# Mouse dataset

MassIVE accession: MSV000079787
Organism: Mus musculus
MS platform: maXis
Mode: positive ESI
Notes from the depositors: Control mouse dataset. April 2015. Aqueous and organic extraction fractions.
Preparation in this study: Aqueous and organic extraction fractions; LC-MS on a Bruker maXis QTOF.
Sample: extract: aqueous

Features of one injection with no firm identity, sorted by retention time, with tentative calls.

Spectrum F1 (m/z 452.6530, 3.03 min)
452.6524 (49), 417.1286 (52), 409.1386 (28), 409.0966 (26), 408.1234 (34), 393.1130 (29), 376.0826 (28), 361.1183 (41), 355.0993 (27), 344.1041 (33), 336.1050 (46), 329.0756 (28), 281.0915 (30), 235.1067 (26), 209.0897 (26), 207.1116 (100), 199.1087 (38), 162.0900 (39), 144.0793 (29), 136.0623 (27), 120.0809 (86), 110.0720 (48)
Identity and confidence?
Small ions: 120.0809 C8H10N+. Commonly read as 120.0809 (phenylalanine immonium), though other structures fit.

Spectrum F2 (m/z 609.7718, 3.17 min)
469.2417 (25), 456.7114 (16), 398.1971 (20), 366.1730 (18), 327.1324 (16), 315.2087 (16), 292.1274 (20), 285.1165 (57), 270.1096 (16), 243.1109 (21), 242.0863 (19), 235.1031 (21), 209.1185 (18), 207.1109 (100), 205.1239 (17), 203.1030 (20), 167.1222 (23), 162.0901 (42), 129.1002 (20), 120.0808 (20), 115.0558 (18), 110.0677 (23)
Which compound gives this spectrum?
Small ions: 120.0808 C8H10N+. Commonly read as 120.0808 (phenylalanine immonium), though other structures fit.

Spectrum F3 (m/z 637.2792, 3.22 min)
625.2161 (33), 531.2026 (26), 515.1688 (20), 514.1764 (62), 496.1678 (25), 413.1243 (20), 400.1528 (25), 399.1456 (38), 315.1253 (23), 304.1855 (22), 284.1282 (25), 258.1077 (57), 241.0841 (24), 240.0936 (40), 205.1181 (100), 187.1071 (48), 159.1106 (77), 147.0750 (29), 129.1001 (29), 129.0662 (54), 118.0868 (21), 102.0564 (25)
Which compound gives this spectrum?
Small ions: 147.0750 C5H11N2O3+, 118.0868 C5H12NO2+, 102.0564 C4H8NO2+.

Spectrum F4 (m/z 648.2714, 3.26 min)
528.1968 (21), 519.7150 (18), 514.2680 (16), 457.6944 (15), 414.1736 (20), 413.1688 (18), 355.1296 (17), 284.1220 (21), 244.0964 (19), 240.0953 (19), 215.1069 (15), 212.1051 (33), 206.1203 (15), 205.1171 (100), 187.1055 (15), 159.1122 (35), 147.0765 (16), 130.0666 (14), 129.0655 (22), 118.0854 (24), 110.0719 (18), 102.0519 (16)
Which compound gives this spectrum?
Small ions: 118.0854 C5H12NO2+.

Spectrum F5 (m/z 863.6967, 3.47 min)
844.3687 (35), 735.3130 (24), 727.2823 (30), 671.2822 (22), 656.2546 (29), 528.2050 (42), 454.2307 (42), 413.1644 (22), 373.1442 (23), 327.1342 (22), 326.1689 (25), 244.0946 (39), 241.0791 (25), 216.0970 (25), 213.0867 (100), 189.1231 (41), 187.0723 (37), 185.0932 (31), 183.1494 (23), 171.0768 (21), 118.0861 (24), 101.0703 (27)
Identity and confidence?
Small ions: 118.0861 C5H12NO2+, 101.0703 C4H9N2O+.

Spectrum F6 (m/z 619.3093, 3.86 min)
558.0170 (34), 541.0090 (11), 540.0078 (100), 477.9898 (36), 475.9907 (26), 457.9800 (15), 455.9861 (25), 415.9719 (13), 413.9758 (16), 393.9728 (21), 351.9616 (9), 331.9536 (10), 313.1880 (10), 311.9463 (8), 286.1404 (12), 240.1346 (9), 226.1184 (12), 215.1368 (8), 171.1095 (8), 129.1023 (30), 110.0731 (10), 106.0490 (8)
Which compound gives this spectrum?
Best ion formula, uncertain: C29H43N6O9+. This ion alone may not settle the call. Much of the strong signal is not assigned to this ion.

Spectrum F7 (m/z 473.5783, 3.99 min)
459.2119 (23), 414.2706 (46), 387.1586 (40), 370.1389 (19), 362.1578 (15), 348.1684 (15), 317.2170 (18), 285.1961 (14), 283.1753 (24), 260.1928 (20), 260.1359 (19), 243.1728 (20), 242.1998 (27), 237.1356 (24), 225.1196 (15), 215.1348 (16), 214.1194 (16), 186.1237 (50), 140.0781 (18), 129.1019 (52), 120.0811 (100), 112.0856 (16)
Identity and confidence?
Small ions: 120.0811 C8H10N+. Commonly read as 120.0811 (phenylalanine immonium), though other structures fit.

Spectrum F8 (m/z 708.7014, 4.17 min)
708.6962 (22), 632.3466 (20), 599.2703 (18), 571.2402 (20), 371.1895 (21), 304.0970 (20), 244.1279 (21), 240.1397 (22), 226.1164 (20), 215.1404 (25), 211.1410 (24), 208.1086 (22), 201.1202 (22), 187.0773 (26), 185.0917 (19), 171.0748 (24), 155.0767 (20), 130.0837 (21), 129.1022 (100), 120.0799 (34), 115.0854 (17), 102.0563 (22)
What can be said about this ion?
Small ions: 115.0854 C5H11N2O+, 102.0563 C4H8NO2+.

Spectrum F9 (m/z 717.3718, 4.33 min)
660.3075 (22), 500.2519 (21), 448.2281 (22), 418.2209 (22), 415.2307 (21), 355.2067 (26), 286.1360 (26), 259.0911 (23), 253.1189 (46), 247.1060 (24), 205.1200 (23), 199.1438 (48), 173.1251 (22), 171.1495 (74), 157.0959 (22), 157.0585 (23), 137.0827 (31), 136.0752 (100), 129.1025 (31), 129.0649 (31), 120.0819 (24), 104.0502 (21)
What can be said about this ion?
Small ions: 104.0502 C7H6N+.

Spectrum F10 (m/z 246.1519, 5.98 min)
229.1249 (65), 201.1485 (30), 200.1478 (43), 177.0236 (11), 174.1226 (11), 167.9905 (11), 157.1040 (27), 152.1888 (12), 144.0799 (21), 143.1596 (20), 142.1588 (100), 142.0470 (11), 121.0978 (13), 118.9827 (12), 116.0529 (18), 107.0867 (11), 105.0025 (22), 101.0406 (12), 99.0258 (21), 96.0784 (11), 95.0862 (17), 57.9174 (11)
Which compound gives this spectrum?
Best ion formula, uncertain: C12H24NO2S+. (p = 0.56).
Peak formulas, by exact mass: 229.1249: C12H21O2S+ (loss of NH3) | 200.1478: C11H22NS+ (loss of CH2O2) | 157.1040: C9H17S+ (loss of C3H7NO2) | 142.1588: C9H20N+ | 116.0529: C5H10NS+ | 107.0867: C8H11+ | 101.0406: C5H9S+ | 99.0258: C5H7S+ | 95.0862: C7H11+

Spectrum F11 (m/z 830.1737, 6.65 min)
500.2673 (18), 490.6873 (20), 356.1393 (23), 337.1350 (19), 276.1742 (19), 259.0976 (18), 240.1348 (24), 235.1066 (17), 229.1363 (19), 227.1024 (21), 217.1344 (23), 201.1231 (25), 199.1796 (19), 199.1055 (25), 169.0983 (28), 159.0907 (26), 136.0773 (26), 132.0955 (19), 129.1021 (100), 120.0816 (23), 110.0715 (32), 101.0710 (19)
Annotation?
Small ions: 120.0816 C8H10N+, 101.0710 C4H9N2O+. Commonly read as 120.0816 (phenylalanine immonium), though other structures fit.

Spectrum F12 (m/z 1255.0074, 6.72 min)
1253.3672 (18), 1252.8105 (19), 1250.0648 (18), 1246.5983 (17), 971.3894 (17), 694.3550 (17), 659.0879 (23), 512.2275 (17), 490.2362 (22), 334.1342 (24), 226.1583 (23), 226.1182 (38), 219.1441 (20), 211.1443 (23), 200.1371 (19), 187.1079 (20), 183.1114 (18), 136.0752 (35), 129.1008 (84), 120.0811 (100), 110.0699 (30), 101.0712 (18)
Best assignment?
Small ions: 120.0811 C8H10N+, 101.0712 C4H9N2O+. Commonly read as 120.0811 (phenylalanine immonium), though other structures fit.

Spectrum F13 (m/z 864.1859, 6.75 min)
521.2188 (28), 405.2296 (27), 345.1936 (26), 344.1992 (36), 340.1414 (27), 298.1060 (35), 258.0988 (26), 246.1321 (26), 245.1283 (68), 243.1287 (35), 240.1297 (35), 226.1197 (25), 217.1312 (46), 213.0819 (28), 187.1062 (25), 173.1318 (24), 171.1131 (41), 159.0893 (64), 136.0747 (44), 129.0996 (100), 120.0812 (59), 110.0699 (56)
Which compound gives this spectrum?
Small ions: 120.0812 C8H10N+. Commonly read as 120.0812 (phenylalanine immonium), though other structures fit.

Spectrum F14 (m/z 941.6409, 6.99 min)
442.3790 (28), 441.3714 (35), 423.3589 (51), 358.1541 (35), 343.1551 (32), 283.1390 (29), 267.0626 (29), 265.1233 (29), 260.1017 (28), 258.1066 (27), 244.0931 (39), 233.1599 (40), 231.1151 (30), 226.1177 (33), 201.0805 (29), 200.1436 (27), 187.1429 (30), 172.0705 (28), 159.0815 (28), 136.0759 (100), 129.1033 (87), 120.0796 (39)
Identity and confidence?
Small ions: 129.1033 C6H13N2O+.

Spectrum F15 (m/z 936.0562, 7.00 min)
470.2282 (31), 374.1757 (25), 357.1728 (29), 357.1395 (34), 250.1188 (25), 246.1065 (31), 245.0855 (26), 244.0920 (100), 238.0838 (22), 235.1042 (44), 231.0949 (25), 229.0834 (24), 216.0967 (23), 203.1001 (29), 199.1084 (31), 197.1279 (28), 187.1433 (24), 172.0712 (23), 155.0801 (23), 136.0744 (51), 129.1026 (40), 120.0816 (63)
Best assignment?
Small ions: 120.0816 C8H10N+. Commonly read as 120.0816 (phenylalanine immonium), though other structures fit.

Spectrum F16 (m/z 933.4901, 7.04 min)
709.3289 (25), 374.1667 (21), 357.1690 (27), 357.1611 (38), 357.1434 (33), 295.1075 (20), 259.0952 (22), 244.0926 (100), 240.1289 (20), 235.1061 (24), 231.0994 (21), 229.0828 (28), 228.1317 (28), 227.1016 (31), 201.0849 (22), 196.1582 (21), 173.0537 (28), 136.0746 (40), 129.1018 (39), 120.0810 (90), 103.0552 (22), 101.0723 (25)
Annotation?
Small ions: 120.0810 C8H10N+, 103.0552 C8H7+, 101.0723 C4H9N2O+. Commonly read as 120.0810 (phenylalanine immonium), though other structures fit.

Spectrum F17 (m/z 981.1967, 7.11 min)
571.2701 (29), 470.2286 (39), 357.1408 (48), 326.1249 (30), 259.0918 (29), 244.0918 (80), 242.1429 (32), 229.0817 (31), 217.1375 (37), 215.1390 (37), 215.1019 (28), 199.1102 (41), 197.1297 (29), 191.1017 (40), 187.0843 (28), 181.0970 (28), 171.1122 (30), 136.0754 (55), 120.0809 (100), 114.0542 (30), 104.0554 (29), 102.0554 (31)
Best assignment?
Small ions: 120.0809 C8H10N+, 102.0554 C4H8NO2+. Commonly read as 120.0809 (phenylalanine immonium), though other structures fit.

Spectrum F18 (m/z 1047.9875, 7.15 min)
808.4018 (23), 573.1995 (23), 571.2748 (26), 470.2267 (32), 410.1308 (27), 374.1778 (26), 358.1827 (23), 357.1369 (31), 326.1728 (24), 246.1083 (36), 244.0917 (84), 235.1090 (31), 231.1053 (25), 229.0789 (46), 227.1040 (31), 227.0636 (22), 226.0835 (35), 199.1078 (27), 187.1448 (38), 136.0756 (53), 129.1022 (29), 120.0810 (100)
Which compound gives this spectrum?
Small ions: 120.0810 C8H10N+. Commonly read as 120.0810 (phenylalanine immonium), though other structures fit.

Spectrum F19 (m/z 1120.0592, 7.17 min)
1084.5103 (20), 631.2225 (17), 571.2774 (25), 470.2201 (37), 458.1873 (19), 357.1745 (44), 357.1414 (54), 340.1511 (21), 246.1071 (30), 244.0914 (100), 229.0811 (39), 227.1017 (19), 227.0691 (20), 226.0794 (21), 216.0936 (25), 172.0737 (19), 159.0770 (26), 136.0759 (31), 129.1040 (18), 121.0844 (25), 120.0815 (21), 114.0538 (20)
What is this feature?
Small ions: 121.0844 C5H13O3+, 120.0815 C8H10N+. Commonly read as 120.0815 (phenylalanine immonium), though other structures fit.

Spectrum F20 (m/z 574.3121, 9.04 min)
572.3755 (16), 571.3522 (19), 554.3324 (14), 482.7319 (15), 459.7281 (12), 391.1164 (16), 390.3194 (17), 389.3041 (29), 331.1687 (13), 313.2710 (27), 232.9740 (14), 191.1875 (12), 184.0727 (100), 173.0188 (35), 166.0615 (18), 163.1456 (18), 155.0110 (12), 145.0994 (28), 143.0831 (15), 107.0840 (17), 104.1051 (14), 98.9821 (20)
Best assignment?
Best ion formula, uncertain: C26H50NNaO9P+. This ion alone may not settle the call. (p = 0.85).
Peak formulas, by exact mass: 390.3194: C21H44NO5+ | 331.1687: C16H28O5P+ | 313.2710: C19H37O3+

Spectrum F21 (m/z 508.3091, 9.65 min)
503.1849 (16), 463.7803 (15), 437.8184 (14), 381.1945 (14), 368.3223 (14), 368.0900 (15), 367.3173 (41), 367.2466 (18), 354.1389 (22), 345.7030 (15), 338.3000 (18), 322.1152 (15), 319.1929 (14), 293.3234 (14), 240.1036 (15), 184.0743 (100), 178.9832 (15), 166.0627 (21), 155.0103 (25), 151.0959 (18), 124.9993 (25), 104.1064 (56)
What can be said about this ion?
Small ions: 104.1064 C5H14NO+. Commonly read as 104.1064 (choline), though other structures fit.

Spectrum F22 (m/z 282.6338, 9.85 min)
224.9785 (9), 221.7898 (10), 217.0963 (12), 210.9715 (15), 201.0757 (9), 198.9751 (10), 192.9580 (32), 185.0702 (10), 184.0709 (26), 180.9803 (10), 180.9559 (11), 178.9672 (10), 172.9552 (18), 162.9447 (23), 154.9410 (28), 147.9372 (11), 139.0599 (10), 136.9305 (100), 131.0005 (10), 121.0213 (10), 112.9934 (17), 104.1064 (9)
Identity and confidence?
No annotation.
